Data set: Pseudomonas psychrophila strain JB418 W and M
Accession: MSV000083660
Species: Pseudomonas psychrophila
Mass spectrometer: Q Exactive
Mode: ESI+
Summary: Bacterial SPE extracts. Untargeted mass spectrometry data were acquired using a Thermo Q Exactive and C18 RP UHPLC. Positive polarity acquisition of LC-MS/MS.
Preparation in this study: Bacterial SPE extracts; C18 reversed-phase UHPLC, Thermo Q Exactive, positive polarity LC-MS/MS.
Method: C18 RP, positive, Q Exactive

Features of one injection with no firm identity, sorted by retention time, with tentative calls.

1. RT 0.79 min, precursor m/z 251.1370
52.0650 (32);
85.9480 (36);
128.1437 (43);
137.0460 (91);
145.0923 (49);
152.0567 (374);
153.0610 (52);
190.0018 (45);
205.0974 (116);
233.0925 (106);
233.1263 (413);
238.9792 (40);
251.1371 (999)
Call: Losses from the precursor: H2O to 233.1263. Fragments with one fitting formula: 128.1437 C8H18N+. No confident formula. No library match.

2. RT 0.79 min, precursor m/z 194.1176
58.0656 (211) C3H8N+ (loss of C8H8O2);
70.0655 (215) C4H8N+ (loss of C7H8O2);
84.9599 (99);
98.0600 (105) C5H8NO+ (loss of C6H8O);
102.9697 (30);
107.0493 (40) C7H7O+ (loss of C4H9NO);
110.0598 (47) C6H8NO+ (loss of C5H8O);
135.0441 (662) C8H7O2+ (loss of C3H9N);
152.1069 (123) C9H14NO+ (loss of C2H2O);
188.9245 (37);
194.1177 (999) C11H16NO2+ (precursor)
Call: Tentatively (4-carboxyphenyl)methyl-trimethylazanium, C[N+](C)(C)Cc1ccc(C(=O)O)cc1 (C11H16NO2, [M]+). Estimated probability 0.53.
Ranked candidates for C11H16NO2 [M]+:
(4-carboxyphenyl)methyl-trimethylazanium, C[N+](C)(C)Cc1ccc(C(=O)O)cc1: 53%
(3-carboxyphenyl)methyl-trimethylazanium, C[N+](C)(C)Cc1cccc(C(=O)O)c1: 6%
not listed: 41%

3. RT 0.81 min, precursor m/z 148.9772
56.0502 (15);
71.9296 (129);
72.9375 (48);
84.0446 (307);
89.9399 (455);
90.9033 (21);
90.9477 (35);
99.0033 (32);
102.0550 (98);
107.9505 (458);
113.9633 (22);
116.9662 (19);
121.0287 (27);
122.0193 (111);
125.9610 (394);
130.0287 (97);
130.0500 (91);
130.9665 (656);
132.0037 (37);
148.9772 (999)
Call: Probably not a sample metabolite as such: iron adduct ion, FeC2H7NO3+. Estimated probability 0.97.

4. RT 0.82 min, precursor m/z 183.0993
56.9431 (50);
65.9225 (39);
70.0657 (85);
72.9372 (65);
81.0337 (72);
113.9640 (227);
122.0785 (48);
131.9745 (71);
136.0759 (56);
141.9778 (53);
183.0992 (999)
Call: Fragments with one fitting formula: 136.0759 C8H10NO+. No confident formula. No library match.

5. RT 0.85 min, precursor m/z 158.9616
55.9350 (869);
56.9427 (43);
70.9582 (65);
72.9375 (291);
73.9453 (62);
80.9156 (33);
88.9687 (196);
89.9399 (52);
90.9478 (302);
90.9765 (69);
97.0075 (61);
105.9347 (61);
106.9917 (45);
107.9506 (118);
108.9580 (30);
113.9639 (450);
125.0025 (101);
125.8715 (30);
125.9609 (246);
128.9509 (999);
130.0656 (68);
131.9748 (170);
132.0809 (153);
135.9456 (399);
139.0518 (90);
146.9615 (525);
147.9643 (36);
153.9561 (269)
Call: Likely inorganic or metal-containing ion. Estimated probability 0.80.

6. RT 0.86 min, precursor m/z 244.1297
70.0656 (999) C4H8N+ (loss of C6H10N2O4);
71.0688 (31);
84.0446 (23);
129.1025 (41) C6H13N2O+ (loss of C4H5NO3);
130.0499 (174) C5H8NO3+ (loss of C5H10N2O);
147.0767 (511) C5H11N2O3+ (loss of C5H7NO);
164.0710 (53) C9H10NO2+ (loss of CH8N2O2);
227.1031 (88) C10H15N2O4+ (loss of NH3);
244.1298 (315) C10H18N3O4+ (precursor)
Call: Likely Pro-Gln, NC(=O)CCC(NC(=O)C1CCCN1)C(=O)O or a close isomer (C10H17N3O4, [M+H]+). Estimated probability 0.87.
Ranked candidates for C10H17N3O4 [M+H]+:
Pro-Gln, NC(=O)CCC(NC(=O)C1CCCN1)C(=O)O: 42%
not listed: 58%

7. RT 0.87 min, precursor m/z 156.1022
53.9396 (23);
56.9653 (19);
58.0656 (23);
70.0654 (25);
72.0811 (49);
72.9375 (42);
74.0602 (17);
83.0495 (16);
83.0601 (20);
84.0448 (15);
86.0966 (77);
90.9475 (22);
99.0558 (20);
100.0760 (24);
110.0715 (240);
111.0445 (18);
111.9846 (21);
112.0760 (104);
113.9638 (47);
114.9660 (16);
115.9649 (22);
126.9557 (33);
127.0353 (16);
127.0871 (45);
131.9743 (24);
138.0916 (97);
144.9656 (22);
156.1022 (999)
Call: Best ion formula, uncertain: C8H14NO2+. A better scan would help confirm this.

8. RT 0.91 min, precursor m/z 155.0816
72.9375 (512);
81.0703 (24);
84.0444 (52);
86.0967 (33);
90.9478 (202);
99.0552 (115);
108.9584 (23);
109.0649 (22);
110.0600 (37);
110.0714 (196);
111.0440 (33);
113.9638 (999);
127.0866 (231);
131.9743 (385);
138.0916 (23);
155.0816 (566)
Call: The ion is C7H11N2O2+. Some main peaks are unassigned, so the spectrum may be mixed.

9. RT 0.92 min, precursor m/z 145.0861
57.0341 (387) C3H5O+ (loss of C4H8O2);
71.0495 (596) C4H7O+ (loss of C3H6O2);
72.0528 (25);
78.9974 (23);
89.0599 (308) C4H9O2+ (loss of C3H4O);
97.0078 (90);
104.0087 (37);
118.0653 (93);
121.9664 (21);
122.0194 (999);
123.0228 (22);
145.0861 (243) C7H13O3+ (precursor)
Call: The ion is C7H13O3+. Estimated probability 0.94.
Ranked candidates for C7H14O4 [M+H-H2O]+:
1-butyrylglycerol, CCCC(=O)OCC(O)CO: 46%
3,3-dihydroxypropyl butanoate, CCCC(=O)OCCC(O)O: 4%
2,3-dihydroxypropyl 2-methylpropanoate, CC(C)C(=O)OCC(O)CO: 3%
not listed: 47%

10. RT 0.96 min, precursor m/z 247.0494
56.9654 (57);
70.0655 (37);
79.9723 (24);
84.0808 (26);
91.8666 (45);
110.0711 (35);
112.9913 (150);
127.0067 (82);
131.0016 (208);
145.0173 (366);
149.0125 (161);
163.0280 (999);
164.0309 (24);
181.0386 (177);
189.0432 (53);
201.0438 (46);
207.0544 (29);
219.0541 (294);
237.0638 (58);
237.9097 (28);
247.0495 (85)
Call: Likely metal adduct ion. Estimated probability 0.93.

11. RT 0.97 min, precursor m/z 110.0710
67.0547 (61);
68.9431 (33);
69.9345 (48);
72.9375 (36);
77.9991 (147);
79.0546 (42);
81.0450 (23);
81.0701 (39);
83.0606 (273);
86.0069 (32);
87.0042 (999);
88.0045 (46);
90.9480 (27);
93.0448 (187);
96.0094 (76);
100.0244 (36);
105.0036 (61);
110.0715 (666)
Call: Likely formula C5H7N3 ([M+H]+, ion C5H8N3+). Some main peaks are unassigned, so the spectrum may be mixed.

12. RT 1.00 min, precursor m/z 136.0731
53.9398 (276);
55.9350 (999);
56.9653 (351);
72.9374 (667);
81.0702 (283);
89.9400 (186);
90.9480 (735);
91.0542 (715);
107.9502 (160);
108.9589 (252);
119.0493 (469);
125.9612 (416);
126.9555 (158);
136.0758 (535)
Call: Likely inorganic or metal-containing ion. Estimated probability 0.80.

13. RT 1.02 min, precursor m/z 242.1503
54.9477 (58);
84.0446 (456) C4H6NO+ (loss of C7H14N2O2);
86.0966 (999) C5H12N+ (loss of C6H8N2O3);
129.0664 (118) C5H9N2O2+ (loss of C6H11NO);
129.1025 (98) C6H13N2O+ (loss of C5H7NO2);
141.0662 (179) C6H9N2O2+ (loss of C5H11NO);
149.8378 (64);
162.0552 (290);
178.2216 (75);
197.1287 (616) C10H17N2O2+ (loss of CH3NO);
225.1241 (730) C11H17N2O3+ (loss of NH3)
Call: Tentatively CC(C)CC1NC(=O)C(CCC(N)=O)NC1=O or a related isomer (C11H19N3O3, [M+H]+). Estimated probability 0.62.
Ranked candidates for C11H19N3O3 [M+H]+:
CC(C)CC1NC(=O)C(CCC(N)=O)NC1=O: 62%
3-(5-butan-2-yl-3,6-dioxopiperazin-2-yl)propanamide, CCC(C)C1NC(=O)C(CCC(N)=O)NC1=O (in silico): 3%
not listed: 35%

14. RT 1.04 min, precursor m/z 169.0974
51.0444 (19);
70.0655 (587) C4H8N+ (loss of C4H5NO2);
72.0448 (43) C3H6NO+ (loss of C5H7NO);
72.0811 (90) C4H10N+ (loss of C4H3NO2);
81.0701 (74) C6H9+ (loss of C2H4N2O2);
82.0657 (31) C5H8N+ (loss of C3H5NO2);
84.9599 (40);
96.0808 (49) C6H10N+ (loss of C2H3NO2);
98.0603 (141) C5H8NO+ (loss of C3H5NO);
99.0554 (101) C4H7N2O+ (loss of C4H6O);
109.0651 (140) C7H9O+ (loss of CH4N2O);
113.1076 (276) C6H13N2+ (loss of C2O2);
123.0806 (83);
141.1022 (260) C7H13N2O+ (loss of CO);
146.9824 (26);
151.0751 (31);
169.0974 (999) C8H13N2O2+ (precursor)
Call: Tentatively Cyclo(-Ala-Pro), CC1N=C(O)C2CCCN2C1=O (C8H12N2O2, [M+H]+). Estimated probability 0.50.
Ranked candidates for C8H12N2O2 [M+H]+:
Cyclo(-Ala-Pro), CC1N=C(O)C2CCCN2C1=O: 50%
not listed: 50%

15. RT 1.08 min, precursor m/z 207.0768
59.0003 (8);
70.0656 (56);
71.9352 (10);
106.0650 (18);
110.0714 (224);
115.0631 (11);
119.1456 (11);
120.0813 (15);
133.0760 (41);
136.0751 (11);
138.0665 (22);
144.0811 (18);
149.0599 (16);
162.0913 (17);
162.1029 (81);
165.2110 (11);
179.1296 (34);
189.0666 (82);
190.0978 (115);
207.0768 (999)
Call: Best ion formula, uncertain: C10H11N2O3+. This spectrum alone may not be enough to confirm it.

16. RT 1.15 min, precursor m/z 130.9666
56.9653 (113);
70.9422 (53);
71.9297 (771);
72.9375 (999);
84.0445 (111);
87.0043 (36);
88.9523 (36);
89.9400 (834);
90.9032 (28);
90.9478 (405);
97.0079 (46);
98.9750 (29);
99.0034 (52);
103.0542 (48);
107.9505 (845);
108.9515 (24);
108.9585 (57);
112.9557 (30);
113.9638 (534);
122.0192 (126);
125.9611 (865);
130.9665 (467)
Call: Probably not a sample metabolite as such: iron adduct ion, FeC2H5NO2+. Estimated probability 0.97.

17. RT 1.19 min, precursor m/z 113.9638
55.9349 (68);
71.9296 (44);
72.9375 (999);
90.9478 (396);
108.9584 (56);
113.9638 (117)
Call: Likely inorganic or metal-containing ion. Estimated probability 0.80.

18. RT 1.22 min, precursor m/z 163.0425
61.0112 (999) C2H5S+ (loss of C4H6O3);
69.0340 (88) C4H5O+ (loss of C2H6O2S);
71.0493 (97) C4H7O+ (loss of C2H4O2S);
75.0266 (903) C3H7S+ (loss of C3H4O3);
84.9601 (101);
97.0285 (217) C5H5O2+ (loss of CH6OS);
103.0210 (87) C4H7OS+ (loss of C2H4O2);
113.9639 (109);
139.9822 (189);
145.0315 (110) C6H9O2S+ (loss of H2O);
146.0602 (266);
150.0320 (73)
Call: Best ion formula, uncertain: C6H11O3S+. Estimated probability 0.70.

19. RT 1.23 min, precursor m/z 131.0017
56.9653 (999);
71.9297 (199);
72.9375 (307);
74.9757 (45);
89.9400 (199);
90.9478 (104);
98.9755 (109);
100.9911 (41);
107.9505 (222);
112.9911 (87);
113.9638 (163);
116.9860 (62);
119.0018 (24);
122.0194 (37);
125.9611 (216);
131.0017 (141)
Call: Likely inorganic or metal-containing ion. Estimated probability 0.80.
